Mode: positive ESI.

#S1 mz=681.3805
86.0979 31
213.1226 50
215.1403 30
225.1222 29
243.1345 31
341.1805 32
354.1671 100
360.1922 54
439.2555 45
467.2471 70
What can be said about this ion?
Unknown. Retention time: 257 s.

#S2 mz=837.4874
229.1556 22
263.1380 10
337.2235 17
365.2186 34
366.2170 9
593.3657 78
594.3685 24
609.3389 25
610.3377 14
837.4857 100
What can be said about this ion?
Best ion formula, uncertain: C43H65N8O9+. This ion alone may not settle the call. Retention time: 264 s.
Assigned peaks: 229.1556 C11H21N2O3+; 263.1380 C14H19N2O3+; 366.2170 C22H28N3O2+; 837.4857 C43H65N8O9+ precursor

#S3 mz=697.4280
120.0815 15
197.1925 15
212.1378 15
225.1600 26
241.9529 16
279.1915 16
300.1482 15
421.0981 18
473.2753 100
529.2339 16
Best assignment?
Fragments with one fitting formula: 120.0815 C8H10N+. Often a marker: 120.0815 (phenylalanine immonium); isomers are possible. Retention time: 303 s.

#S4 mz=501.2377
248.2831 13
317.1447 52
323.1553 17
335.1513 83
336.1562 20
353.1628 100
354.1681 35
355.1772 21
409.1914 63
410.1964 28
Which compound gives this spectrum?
Losses from the precursor: C6H10O4 to 355.1772. Retention time: 392 s.

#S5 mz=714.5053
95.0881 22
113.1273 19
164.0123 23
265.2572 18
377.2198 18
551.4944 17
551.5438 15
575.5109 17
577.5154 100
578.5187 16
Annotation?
Best ion formula, uncertain: C39H73NO8P+. This scan alone may not settle the call. Retention time: 485 s.

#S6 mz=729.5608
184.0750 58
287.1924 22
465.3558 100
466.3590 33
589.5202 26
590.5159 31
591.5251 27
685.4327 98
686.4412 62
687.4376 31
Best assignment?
No annotation. Retention time: 511 s.

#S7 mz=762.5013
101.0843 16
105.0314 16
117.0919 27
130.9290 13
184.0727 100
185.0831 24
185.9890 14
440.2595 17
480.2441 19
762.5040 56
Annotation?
Best ion formula, uncertain: C43H73NO8P+. This scan alone may not settle the call. Retention time: 567 s.
Assigned peaks: 117.0919 C6H13O2+; 184.0727 C5H15NO4P+; 762.5040 C43H73NO8P+ precursor

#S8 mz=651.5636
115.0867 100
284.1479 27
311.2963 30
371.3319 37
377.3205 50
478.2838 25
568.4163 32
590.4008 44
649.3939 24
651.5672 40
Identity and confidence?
Fragments with one fitting formula: 115.0867 C5H11N2O+. Retention time: 571 s.

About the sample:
Study organism: Homo sapiens
Acquired on: maXis
Study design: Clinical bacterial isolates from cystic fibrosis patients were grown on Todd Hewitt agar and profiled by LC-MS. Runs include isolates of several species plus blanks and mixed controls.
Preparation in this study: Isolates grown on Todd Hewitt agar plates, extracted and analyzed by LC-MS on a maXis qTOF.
This injection: material: clinical isolate from cystic fibrosis patient; medium: Todd Hewitt agar
Dataset: CF Strains Todd Hewitt Agar
